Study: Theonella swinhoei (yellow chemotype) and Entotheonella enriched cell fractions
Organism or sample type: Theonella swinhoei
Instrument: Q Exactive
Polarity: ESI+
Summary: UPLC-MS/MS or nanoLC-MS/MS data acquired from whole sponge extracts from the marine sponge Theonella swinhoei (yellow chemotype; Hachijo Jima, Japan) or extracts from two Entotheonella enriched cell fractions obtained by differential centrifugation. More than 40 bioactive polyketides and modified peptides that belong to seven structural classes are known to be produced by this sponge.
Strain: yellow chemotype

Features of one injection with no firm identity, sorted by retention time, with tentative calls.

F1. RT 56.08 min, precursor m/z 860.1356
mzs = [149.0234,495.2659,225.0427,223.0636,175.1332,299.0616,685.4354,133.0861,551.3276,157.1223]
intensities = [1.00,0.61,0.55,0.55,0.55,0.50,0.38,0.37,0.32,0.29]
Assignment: Likely siloxane background ion. (p = 0.95)

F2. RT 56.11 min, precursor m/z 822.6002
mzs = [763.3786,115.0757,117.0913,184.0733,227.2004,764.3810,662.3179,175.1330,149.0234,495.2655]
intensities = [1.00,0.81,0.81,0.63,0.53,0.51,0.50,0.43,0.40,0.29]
ion = ["","C6H11O2+","C6H13O2+","C5H15NO4P+","C14H27O2+","","","C9H19O3+","",""]
Assignment: Best ion formula, uncertain: C47H85NO8P+. (p = 0.57)

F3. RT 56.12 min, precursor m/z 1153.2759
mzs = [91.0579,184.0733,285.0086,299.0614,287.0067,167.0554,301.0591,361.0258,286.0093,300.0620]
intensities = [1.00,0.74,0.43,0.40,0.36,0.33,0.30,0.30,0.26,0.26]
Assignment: No confident formula. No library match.

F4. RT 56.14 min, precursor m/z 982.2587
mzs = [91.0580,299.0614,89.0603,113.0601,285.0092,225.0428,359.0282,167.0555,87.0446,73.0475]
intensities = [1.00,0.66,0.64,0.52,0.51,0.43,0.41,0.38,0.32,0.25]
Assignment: Small ions: 89.0603 C4H9O2+, 87.0446 C4H7O2+. Possible markers: 89.0603 (polyethylene glycol unit). No confident formula. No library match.

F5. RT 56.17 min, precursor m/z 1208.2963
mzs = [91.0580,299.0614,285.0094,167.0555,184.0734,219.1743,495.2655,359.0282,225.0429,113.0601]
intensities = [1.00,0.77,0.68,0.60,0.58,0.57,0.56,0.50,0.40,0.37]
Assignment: No confident formula. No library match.

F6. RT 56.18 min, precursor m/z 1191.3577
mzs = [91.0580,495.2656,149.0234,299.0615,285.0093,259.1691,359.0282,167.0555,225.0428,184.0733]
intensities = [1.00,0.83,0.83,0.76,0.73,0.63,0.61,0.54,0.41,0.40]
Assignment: No confident formula. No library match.

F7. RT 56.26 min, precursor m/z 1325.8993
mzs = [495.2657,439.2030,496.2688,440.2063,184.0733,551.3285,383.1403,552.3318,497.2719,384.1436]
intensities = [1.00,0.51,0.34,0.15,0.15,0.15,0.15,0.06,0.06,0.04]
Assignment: [2M+H]+ of C42H63O4P; best candidate, uncertain: Tris(2,4-di-tert-butylphenyl)phosphate, CC(C)(C)c1ccc(OP(=O)(Oc2ccc(C(C)(C)C)cc2C(C)(C)C)Oc2ccc(C(C)(C)C)cc2C(C)(C)C)c(C(C)(C)C)c1. Another ion of the same compound would help confirm this. (p = 0.68)

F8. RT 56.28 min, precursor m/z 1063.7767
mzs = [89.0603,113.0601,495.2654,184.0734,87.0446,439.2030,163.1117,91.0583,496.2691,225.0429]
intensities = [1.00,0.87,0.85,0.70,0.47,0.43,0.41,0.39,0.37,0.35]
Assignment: Small ions: 89.0603 C4H9O2+, 87.0446 C4H7O2+. Possible markers: 89.0603 (polyethylene glycol unit). No confident formula. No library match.

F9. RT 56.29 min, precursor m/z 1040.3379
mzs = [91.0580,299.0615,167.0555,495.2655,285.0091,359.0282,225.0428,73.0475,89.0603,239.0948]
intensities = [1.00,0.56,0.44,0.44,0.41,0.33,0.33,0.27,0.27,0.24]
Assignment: Likely siloxane background ion. (p = 0.95)

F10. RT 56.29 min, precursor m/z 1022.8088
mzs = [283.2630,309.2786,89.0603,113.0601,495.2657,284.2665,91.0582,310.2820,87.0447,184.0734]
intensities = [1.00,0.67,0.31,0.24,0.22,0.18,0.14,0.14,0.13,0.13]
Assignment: Small ions: 89.0603 C4H9O2+, 87.0447 C4H7O2+. Possible markers: 89.0603 (polyethylene glycol unit). No confident formula. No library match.

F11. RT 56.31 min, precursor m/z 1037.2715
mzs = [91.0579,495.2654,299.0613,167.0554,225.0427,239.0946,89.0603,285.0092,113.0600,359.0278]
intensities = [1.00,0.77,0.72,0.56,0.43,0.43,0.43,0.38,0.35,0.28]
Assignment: Likely siloxane background ion. (p = 0.95)

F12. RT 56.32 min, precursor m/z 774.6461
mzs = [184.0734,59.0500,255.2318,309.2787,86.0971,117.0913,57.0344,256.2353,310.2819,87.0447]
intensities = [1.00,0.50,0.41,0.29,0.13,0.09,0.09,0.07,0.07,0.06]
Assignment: Small ions: 87.0447 C4H7O2+, 86.0971 C5H12N+, 59.0500 C3H7O+, 57.0344 C3H5O+. No confident formula. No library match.

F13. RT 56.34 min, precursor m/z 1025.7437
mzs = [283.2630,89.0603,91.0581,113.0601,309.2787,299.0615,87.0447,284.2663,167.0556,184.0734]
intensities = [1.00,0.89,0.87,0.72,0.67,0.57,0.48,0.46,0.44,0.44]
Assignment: Small ions: 89.0603 C4H9O2+, 87.0447 C4H7O2+. Possible markers: 89.0603 (polyethylene glycol unit). No confident formula. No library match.

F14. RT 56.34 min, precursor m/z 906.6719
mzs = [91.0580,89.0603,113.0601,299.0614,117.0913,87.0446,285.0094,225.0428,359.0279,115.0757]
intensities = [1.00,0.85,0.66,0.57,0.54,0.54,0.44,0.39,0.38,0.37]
ion = ["","C4H9O2+","C6H9O2+","","C6H13O2+","C4H7O2+","C7H9O12+","","","C6H11O2+"]
Assignment: Best ion formula, uncertain: C45H96NO16+. This spectrum alone may not be enough to confirm it. (p = 0.58)

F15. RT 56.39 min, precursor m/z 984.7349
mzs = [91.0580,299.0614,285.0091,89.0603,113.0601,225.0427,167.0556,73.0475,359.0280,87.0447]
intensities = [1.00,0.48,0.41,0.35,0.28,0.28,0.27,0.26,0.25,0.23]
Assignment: Likely siloxane background ion. This scan alone may not settle the call. (p = 0.93)

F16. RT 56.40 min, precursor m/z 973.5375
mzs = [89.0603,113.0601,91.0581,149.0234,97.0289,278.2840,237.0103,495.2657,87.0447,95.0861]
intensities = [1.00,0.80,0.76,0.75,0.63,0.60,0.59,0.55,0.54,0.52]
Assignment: Small ions: 89.0603 C4H9O2+, 87.0447 C4H7O2+. Possible markers: 89.0603 (polyethylene glycol unit). No confident formula. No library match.

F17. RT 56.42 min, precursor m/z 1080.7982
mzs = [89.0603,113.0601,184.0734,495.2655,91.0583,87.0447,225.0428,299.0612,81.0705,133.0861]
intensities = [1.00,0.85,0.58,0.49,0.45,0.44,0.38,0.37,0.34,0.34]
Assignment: Small ions: 89.0603 C4H9O2+, 87.0447 C4H7O2+, 81.0705 C6H9+. Possible markers: 89.0603 (polyethylene glycol unit). No confident formula. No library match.

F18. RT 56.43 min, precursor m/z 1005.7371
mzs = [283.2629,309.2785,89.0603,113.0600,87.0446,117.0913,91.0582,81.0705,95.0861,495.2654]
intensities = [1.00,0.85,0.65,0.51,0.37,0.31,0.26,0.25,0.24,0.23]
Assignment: Small ions: 89.0603 C4H9O2+, 87.0446 C4H7O2+, 81.0705 C6H9+. Possible markers: 89.0603 (polyethylene glycol unit). No confident formula. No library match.

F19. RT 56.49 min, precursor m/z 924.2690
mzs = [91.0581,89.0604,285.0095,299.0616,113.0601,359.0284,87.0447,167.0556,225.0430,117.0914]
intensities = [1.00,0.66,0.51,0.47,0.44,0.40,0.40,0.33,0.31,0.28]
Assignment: Small ions: 89.0604 C4H9O2+, 87.0447 C4H7O2+. Possible markers: 89.0604 (polyethylene glycol unit). No confident formula. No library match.

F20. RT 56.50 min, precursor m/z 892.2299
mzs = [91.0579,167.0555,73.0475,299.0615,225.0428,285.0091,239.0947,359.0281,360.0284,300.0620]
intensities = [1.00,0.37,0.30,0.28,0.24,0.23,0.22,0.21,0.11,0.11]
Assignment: No confident formula. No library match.

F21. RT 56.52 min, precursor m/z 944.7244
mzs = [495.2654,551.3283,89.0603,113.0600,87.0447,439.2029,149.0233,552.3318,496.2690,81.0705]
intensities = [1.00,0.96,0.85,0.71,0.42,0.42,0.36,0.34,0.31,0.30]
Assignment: Small ions: 89.0603 C4H9O2+, 87.0447 C4H7O2+, 81.0705 C6H9+. Possible markers: 89.0603 (polyethylene glycol unit). No confident formula. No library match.

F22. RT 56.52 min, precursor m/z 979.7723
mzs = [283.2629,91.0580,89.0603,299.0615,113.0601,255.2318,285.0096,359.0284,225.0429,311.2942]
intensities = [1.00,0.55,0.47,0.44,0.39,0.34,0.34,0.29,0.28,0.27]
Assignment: Small ions: 89.0603 C4H9O2+. Possible markers: 89.0603 (polyethylene glycol unit). No confident formula. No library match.

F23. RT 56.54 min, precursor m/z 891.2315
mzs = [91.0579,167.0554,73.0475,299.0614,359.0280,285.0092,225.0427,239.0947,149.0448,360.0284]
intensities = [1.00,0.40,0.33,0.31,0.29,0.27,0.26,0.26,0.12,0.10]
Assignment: No confident formula. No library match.

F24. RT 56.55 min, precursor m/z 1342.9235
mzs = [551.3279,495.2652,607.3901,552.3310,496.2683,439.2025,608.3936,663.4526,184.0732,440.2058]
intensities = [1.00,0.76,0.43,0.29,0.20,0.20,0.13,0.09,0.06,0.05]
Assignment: The ion is C84H130NO8P2+. Another ion of the same compound would help confirm this. Some main peaks are unassigned, so the spectrum may be mixed.

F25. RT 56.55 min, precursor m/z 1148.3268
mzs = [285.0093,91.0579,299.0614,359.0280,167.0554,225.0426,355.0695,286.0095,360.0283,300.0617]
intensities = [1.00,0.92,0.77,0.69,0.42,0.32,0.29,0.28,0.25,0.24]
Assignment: Likely siloxane background ion. (p = 0.95)

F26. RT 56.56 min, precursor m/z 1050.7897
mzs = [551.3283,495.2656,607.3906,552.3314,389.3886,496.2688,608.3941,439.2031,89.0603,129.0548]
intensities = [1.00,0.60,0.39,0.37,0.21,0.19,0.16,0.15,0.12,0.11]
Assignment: Small ions: 89.0603 C4H9O2+. No confident formula. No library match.

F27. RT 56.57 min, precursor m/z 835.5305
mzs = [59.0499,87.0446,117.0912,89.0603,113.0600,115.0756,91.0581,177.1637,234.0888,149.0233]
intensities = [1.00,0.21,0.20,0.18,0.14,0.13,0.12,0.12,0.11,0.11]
ion = ["C3H7O+","C4H7O2+","C6H13O2+","","C6H9O2+","C6H11O2+","","","",""]
Assignment: Best ion formula, uncertain: C48H76NaO10+. This spectrum alone may not be enough to confirm it. (p = 0.57)

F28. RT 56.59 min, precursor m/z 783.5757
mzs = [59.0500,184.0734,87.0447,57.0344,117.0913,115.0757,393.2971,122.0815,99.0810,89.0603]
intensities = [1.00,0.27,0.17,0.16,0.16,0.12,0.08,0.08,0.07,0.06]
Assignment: Small ions: 122.0815 C4H12NO3+, 89.0603 C4H9O2+, 87.0447 C4H7O2+, 59.0500 C3H7O+, 57.0344 C3H5O+. No confident formula. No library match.

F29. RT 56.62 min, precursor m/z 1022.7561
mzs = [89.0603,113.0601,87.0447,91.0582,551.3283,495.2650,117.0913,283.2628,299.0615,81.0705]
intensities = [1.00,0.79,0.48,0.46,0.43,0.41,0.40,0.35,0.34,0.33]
ion = ["C4H9O2+","C6H9O2+","C4H7O2+","","","","C6H13O2+","C18H35O2+","","C6H9+"]
Assignment: Best ion formula, uncertain: C51H108NO18+. This spectrum alone may not be enough to confirm it. (p = 0.62)

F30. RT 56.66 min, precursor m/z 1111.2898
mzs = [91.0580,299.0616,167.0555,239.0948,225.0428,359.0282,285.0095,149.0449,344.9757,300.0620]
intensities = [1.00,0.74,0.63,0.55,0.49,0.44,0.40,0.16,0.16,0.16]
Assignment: Likely siloxane background ion. (p = 0.95)

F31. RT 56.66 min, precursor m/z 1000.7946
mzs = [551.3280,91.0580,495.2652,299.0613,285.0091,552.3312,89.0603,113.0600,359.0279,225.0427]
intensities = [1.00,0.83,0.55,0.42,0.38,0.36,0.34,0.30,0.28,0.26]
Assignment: Small ions: 89.0603 C4H9O2+. Possible markers: 89.0603 (polyethylene glycol unit). No confident formula. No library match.

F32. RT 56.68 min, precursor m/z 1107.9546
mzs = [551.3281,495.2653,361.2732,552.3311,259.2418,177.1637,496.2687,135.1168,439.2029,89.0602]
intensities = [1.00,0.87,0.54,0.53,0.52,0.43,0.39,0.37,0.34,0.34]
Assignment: Small ions: 89.0602 C4H9O2+. Possible markers: 89.0602 (polyethylene glycol unit). No confident formula. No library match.

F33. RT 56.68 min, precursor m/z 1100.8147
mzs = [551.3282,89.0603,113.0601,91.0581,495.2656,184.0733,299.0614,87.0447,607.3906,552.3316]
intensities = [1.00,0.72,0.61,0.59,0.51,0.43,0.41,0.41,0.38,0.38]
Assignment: Small ions: 89.0603 C4H9O2+, 87.0447 C4H7O2+. Possible markers: 89.0603 (polyethylene glycol unit). No confident formula. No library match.

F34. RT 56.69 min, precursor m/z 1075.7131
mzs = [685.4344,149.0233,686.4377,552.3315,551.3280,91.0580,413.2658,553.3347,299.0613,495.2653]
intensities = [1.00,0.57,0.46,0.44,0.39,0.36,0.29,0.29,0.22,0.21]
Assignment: No confident formula. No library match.
